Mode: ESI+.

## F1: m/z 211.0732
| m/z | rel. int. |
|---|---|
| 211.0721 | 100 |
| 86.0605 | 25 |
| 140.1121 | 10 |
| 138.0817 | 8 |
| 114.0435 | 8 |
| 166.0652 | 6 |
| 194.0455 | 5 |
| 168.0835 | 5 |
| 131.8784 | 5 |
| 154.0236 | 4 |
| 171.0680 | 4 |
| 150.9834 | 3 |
Mass differences fit NH3 to 194.0455. Small ions: 86.0605 C4H8NO+. No confident formula. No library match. Eluted at 5.3 min.

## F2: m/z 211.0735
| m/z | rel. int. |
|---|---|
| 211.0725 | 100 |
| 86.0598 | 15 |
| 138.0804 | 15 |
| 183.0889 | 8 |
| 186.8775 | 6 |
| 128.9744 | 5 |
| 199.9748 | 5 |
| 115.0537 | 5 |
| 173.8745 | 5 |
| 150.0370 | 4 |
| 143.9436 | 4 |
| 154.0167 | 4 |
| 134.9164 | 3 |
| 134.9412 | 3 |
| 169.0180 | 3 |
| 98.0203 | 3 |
Small ions: 115.0537 C9H7+, 86.0598 C4H8NO+. No confident formula. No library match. Eluted at 5.3 min.

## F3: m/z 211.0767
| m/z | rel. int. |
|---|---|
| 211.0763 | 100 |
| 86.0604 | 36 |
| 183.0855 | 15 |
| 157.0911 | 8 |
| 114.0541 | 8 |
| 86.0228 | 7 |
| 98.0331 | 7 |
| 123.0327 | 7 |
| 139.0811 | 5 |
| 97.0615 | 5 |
Small ions: 86.0604 C4H8NO+. No confident formula. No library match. Eluted at 5.6 min.

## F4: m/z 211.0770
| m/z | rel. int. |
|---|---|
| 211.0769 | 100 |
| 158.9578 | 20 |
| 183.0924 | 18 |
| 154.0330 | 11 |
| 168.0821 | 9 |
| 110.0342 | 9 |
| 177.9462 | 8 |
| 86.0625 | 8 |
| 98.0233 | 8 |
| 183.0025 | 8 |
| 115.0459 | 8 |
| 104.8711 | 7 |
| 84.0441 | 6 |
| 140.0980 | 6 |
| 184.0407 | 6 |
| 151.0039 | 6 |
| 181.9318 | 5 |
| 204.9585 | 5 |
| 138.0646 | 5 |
No confident formula. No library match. Eluted at 5.6 min.

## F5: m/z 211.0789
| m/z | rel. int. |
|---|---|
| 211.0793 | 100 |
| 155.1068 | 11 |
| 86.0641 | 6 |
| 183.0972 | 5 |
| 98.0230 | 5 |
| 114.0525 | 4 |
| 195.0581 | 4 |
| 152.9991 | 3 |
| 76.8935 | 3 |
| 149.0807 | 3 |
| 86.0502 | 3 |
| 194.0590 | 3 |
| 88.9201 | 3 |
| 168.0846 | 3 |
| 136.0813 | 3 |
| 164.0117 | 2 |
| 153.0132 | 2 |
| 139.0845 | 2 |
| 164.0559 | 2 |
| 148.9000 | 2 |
Small ions: 98.0230 C4H4NO2+. No confident formula. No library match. Eluted at 5.7 min.

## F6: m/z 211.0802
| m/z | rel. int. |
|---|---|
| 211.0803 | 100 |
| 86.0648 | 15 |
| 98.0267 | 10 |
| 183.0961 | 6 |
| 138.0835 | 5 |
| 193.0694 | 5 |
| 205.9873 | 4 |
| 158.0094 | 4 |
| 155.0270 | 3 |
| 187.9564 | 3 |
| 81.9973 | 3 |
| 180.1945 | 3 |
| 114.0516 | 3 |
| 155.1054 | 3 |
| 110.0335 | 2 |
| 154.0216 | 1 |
Mass differences fit H2O to 193.0694. Small ions: 110.0335 C4H4N3O+. No confident formula. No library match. Eluted at 5.8 min.

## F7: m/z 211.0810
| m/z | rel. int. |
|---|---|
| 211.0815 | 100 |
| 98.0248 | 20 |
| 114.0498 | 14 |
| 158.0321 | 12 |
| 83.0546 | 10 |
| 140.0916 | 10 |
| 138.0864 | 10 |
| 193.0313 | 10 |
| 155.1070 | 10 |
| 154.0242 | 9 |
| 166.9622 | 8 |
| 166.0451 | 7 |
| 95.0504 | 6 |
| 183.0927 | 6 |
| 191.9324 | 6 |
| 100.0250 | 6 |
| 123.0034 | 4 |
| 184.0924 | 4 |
No confident formula. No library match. Eluted at 5.8 min.

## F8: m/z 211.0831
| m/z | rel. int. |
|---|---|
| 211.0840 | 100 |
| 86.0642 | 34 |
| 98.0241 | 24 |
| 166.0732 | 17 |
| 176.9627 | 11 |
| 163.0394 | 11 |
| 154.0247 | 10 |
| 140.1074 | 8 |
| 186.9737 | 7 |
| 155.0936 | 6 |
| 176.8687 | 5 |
Small ions: 140.1074 C8H14NO+, 98.0241 C4H4NO2+. No confident formula. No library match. Eluted at 6.0 min.

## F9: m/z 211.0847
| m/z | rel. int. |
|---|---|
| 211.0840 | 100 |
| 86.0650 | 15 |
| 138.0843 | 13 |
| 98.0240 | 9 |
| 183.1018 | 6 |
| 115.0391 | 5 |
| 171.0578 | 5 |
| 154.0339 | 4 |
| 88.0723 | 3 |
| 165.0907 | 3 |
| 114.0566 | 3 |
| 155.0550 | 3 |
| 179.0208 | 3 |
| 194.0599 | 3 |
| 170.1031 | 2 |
Small ions: 98.0240 C4H4NO2+. No confident formula. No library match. Eluted at 6.0 min.

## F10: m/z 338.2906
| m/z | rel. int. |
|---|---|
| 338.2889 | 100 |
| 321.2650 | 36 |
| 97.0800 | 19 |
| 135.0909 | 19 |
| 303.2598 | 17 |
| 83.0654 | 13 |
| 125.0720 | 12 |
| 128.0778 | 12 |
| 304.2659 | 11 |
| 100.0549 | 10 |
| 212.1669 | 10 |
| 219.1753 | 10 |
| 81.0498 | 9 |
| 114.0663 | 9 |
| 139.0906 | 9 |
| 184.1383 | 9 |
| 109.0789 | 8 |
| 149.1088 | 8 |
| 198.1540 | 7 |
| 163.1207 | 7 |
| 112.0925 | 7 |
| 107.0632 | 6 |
Mass differences fit NH3 to 321.2650. Small ions: 135.0909 C8H11N2+. No confident formula. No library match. Eluted at 7.8 min.

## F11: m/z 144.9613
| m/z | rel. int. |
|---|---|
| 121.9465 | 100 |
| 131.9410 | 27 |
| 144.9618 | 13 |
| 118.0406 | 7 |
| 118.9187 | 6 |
Likely inorganic or metal-containing ion. This scan alone may not settle the call. Estimated probability 0.63. Eluted at 8.2 min.

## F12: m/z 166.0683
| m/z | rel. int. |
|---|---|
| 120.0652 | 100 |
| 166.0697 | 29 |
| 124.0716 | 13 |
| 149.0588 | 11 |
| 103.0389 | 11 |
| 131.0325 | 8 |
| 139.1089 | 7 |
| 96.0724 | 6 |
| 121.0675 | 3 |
No confident formula. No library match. Eluted at 8.7 min.

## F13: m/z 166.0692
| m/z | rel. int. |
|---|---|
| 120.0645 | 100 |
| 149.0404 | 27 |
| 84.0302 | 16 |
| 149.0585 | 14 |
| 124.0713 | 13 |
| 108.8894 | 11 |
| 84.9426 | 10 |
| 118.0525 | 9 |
Mass differences fit CH2O2 to 120.0645. Small ions: 120.0645 C4H10NO3+. No confident formula. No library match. Eluted at 8.7 min.

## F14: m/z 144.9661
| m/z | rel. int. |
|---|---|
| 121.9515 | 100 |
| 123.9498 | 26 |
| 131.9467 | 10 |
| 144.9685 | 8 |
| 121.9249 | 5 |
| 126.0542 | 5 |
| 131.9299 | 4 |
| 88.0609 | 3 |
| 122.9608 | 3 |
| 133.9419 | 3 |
Likely inorganic or metal-containing ion. Estimated probability 0.80. Eluted at 8.8 min.

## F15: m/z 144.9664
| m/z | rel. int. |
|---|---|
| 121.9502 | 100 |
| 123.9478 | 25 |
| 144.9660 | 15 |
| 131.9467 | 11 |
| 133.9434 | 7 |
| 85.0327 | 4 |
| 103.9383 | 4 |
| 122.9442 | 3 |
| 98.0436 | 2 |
Likely inorganic or metal-containing ion. Estimated probability 0.80. Eluted at 8.8 min.

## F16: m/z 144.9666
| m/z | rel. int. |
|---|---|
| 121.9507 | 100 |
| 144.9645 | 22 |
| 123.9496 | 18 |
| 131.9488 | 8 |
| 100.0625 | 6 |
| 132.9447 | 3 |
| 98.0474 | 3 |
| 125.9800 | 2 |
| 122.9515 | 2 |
Likely inorganic or metal-containing ion. Estimated probability 0.80. Eluted at 8.8 min.

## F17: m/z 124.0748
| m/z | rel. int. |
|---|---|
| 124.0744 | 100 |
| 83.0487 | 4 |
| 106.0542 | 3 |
Ion formula probably C7H10NO+. This scan alone may not settle the call. Estimated probability 0.82. Eluted at 9.1 min.
Peaks:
83.0487 C5H7O+
124.0744 precursor

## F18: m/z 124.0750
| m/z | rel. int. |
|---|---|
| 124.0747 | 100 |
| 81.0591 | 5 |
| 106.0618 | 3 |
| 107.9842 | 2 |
Ion formula probably C7H10NO+. Eluted at 9.2 min.

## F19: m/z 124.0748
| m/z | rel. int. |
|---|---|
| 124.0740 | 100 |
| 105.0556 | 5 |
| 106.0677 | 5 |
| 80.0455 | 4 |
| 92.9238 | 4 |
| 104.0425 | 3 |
Ion formula probably C7H10NO+. Eluted at 9.2 min.

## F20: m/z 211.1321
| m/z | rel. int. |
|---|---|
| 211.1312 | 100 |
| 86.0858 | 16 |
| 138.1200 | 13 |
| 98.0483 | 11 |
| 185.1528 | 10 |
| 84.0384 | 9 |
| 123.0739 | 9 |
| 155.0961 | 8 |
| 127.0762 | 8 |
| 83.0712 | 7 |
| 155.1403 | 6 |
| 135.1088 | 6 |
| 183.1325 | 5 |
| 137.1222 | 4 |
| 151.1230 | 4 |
Small ions: 151.1230 C9H15N2+, 127.0762 C7H11O2+. No confident formula. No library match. Eluted at 9.2 min.

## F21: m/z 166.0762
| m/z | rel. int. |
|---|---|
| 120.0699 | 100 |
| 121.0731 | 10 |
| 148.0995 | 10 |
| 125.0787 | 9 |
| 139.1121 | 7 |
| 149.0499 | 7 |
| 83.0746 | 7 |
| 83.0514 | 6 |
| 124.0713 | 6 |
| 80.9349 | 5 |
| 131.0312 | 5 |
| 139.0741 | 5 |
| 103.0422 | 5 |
Mass differences fit CH2O2 to 120.0699. No confident formula. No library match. Eluted at 9.3 min.

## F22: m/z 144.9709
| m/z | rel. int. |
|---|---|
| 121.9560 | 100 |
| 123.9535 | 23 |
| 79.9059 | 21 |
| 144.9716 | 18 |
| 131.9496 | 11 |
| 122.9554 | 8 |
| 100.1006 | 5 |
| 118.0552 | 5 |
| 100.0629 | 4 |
Likely inorganic or metal-containing ion. Estimated probability 0.80. Eluted at 9.3 min.

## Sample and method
Organism listed for the study: Homo sapiens
Mass spectrometer: maXis
Study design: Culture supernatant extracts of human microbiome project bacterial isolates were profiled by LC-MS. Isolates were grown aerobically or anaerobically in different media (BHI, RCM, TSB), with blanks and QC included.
Setting: aerobic
Material: culture supernatant
Medium: tryptic soy broth
Method: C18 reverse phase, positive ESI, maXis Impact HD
Extract: SPE, 100% methanol elution
Strain: Staphylococcus epidermidis NIHLM023
Study: HMP cultures full set
